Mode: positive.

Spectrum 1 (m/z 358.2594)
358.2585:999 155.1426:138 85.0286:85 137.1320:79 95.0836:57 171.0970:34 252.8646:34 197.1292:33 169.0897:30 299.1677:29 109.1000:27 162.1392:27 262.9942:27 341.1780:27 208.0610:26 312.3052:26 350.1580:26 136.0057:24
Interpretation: Ion formula probably C19H36NO5+. A better scan would help confirm this. tR 5.7 min.

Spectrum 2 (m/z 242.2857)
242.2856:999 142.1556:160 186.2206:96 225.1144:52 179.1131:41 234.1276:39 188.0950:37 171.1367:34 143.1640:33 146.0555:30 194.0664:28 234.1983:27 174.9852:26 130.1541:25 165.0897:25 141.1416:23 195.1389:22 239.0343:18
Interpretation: Ion formula probably C16H36N+. tR 5.9 min.

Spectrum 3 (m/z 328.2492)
328.2509:999[C18H34NO4+ precursor] 85.0294:172[C4H5O2+] 269.1797:56 165.0067:30 144.0967:24 193.0663:20 313.0848:20 326.2327:19 149.1319:16 205.9999:15 166.0861:15[C9H12NO2+] 245.1083:14 265.0127:14 284.1143:14 253.0602:12 83.0116:12 313.1535:12 147.1160:11
Interpretation: Ion formula probably C18H34NO4+. Estimated probability 0.75. tR 6.1 min.

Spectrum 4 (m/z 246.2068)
246.2080:999[C13H28NO3+ precursor] 134.0821:472[C5H12NO3+] 160.1070:48 142.1234:45[C8H16NO+] 240.1684:42 129.1023:40 230.8761:39 216.2608:37 185.1010:35 199.9173:34 119.9386:30 194.1472:28 178.9471:27 115.0241:26 244.1680:26 196.0238:25 202.1204:24 203.0005:24
Interpretation: Ion C13H28NO3+, likely [M+H]+ of C13H27NO3; structure open. Likely class: Carboxylic acids and derivatives. Estimated probability 0.85. tR 5.3 min.

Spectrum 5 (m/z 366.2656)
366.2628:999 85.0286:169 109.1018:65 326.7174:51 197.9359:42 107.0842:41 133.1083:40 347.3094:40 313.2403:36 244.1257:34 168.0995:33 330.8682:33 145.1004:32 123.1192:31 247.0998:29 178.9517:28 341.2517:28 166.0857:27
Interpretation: Small ions: 109.1018 C8H13+, 85.0286 C4H5O2+. tR 6.5 min.

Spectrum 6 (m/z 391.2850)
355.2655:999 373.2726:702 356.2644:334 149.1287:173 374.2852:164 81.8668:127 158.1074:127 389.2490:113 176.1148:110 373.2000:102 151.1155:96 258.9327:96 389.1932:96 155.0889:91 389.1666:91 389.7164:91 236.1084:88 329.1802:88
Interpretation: The ion is C24H39O4+. tR 6.0 min.

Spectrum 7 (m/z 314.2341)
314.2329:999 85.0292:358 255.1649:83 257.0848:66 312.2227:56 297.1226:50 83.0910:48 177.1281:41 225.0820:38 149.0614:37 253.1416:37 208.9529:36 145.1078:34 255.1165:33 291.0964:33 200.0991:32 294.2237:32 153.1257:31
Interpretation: The ion is C17H32NO4+. tR 5.6 min.

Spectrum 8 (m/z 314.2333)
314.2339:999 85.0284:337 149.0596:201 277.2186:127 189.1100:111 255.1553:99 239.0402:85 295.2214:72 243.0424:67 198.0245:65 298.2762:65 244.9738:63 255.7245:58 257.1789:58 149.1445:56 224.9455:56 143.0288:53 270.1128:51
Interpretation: Ion formula probably C17H32NO4+. tR 5.9 min.

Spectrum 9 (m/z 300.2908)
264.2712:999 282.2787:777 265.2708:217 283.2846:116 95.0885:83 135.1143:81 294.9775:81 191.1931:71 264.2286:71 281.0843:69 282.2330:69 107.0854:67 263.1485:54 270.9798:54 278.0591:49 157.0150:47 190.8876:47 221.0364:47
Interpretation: Mass differences fit 2 H2O to 264.2712. tR 5.9 min.

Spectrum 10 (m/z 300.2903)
300.2898:999[C18H38NO2+ precursor] 264.2691:515[C18H34N+] 282.2806:491[C18H36NO+] 283.2834:123 265.2758:48 81.0687:43 148.0602:27 95.0838:25 237.0327:24 79.0559:23 281.0690:22 111.0998:19 247.2411:18 248.9379:18 246.2832:17 138.0672:15 226.1228:15 107.0867:14
Interpretation: The ion is C18H38NO2+. A better scan would help confirm this. Estimated probability 0.97. tR 6.0 min.

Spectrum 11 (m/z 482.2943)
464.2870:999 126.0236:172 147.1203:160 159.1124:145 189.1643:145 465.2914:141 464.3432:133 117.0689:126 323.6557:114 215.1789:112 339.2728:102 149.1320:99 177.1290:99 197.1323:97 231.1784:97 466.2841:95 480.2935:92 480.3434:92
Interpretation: Formula candidates: C26H44NO5S+ (score 0.68, explains 50%). Under C26H44NO5S+: fragment formulas: 464.2870 C26H42NO4S+, 339.2728 C21H39OS+, 231.1784 C13H27OS+, 197.1323 C15H17+, 189.1643 C14H21+, 177.1290 C12H17O+, 147.1203 C8H19S+. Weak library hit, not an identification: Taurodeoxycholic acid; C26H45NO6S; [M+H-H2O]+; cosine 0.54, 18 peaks. tR 6.2 min.

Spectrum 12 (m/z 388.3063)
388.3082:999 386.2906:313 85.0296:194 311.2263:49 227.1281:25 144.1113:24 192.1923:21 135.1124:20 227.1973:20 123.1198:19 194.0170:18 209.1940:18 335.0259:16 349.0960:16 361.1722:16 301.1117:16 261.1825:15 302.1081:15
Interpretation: Ion formula probably C21H42NO5+. tR 6.4 min.

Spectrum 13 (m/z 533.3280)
462.2634:999 498.2903:573[C26H44NO6S+] 516.2994:533[C26H46NO7S+] 480.2760:415 463.2754:392[C23H43O7S+] 337.2521:250[C16H37N2O3S+] 533.3240:239[C26H49N2O7S+ precursor] 484.2577:195 517.3030:163 499.3007:148[C26H45NO6S+•] 209.1378:146[C13H21S+] 126.0226:131[C2H8NO3S+] 338.2601:116 413.2687:110 500.2105:106 518.2258:104 143.0792:99 148.0018:99
Interpretation: The ion is C26H49N2O7S+. Likely class: Steroids and steroid derivatives. Estimated probability 1.00. tR 5.6 min.

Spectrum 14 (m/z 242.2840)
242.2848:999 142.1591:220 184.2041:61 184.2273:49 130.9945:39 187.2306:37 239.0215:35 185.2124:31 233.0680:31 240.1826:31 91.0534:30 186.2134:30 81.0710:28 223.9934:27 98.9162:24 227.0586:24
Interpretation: The ion is C16H36N+. tR 5.9 min.

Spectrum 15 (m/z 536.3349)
518.3245:999[C26H49NO7P+] 184.0742:917[C5H15NO4P+] 104.1073:278[C5H14NO+] 519.3316:214 536.3340:161[C26H51NO8P+ precursor] 125.0004:64[C2H6O4P+] 520.3339:46 185.0771:38 534.3179:36 500.3163:35 521.3337:28 86.0953:26
Interpretation: Ion C26H51NO8P+, likely [M+H]+ of C26H50NO8P; structure open. Likely class: Glycerophospholipids. Estimated probability 0.81. tR 6.6 min.

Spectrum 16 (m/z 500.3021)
464.2802:999[C29H38NO4+] 482.2989:298 465.2773:241 399.3392:114 229.1569:96 466.3119:96 482.2369:88 356.1902:78 93.0694:75[C7H9+] 258.0113:75 303.1441:75 321.2653:75 369.2026:75 423.1915:75 148.0570:73 466.2813:73 468.2856:73 219.1723:70
Interpretation: Ion formula probably C29H42NO6+. Estimated probability 0.76. tR 6.3 min.

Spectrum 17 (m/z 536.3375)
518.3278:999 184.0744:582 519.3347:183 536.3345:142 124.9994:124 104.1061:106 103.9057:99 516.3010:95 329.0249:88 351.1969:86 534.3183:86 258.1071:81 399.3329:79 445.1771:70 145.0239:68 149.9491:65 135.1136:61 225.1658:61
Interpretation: Mass differences fit H2O to 518.3278. Small ions: 135.1136 C5H15N2O2+. tR 6.4 min.

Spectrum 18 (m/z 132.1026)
86.0968:999[C5H12N+] 132.1030:999[C6H14NO2+ precursor] 120.0269:154 112.0289:144 129.0663:120 106.0307:101 125.8541:72
Interpretation: Ion C6H14NO2+, likely [M+H]+ of C6H13NO2; structure open. Likely class: Carboxylic acids and derivatives. A better scan would help confirm this. Estimated probability 0.84. tR 5.8 min.
Ranked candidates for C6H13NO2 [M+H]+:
Isoleucine, CCC(C)C(N)C(=O)O: 14%
Leucine, CC(C)CC(N)C(=O)O: 3%
other: 83%

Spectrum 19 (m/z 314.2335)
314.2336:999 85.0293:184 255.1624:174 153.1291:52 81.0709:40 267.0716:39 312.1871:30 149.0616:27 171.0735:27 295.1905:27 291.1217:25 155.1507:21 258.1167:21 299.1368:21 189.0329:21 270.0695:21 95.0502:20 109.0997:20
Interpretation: The ion is C17H32NO4+. tR 5.4 min.

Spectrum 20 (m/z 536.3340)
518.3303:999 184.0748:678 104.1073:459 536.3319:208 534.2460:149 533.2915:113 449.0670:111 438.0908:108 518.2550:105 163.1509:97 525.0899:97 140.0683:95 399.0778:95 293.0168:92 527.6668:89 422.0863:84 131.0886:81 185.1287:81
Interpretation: Ion formula probably C26H51NO8P+. A better scan would help confirm this. tR 6.7 min.

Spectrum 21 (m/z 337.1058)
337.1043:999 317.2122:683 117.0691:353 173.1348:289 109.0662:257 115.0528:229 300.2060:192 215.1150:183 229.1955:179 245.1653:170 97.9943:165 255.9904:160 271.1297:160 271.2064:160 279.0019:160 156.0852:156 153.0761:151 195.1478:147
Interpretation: Small ions: 109.0662 C7H9O+. tR 6.0 min.

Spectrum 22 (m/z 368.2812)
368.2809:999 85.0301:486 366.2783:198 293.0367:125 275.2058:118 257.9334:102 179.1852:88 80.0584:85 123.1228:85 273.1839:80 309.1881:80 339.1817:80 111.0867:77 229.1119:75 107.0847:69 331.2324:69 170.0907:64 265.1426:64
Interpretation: Ion formula probably C21H38NO4+. A better scan would help confirm this. tR 6.8 min.

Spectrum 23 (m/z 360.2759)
360.2743:999[C19H38NO5+ precursor] 85.0284:176[C4H5O2+] 103.0399:24[C4H7O3+] 301.2049:24 283.1880:23 145.0521:21 163.1462:19 157.0439:15 196.0869:14 321.9998:14 140.1162:13 199.1678:13 330.6636:13 254.7795:12 289.2141:12 310.0264:12 356.9798:12 219.0465:12
Interpretation: Ion formula probably C19H38NO5+. Estimated probability 0.80. tR 6.1 min.

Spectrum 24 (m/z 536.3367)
518.3245:999[C26H49NO7P+] 184.0745:880[C5H15NO4P+] 104.1084:256[C5H14NO+] 519.3258:237 536.3389:194[C26H51NO8P+ precursor] 185.0789:81 534.3241:74 124.9988:72 500.3243:55 520.3350:53 518.2534:40 86.0963:26
Interpretation: Ion C26H51NO8P+, likely [M+H]+ of C26H50NO8P; structure open. Likely class: Glycerophospholipids. Estimated probability 0.80. tR 6.6 min.

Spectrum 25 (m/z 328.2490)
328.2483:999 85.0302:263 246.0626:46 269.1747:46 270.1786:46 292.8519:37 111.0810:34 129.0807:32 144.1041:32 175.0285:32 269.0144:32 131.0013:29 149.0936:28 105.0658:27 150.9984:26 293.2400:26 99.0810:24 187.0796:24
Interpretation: Ion formula probably C18H34NO4+. tR 6.1 min.

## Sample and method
MS platform: maXis
Preparation in this study: Tissue and fecal extracts in solvent, with extraction solvent blanks, pooled QC and dilution series; LC-MS on a maXis QTOF.
Study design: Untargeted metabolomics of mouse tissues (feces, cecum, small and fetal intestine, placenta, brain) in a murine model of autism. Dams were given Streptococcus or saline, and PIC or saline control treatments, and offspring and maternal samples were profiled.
This injection: run type: pooled QC
Dataset: CalTech murine model autism study
Accession: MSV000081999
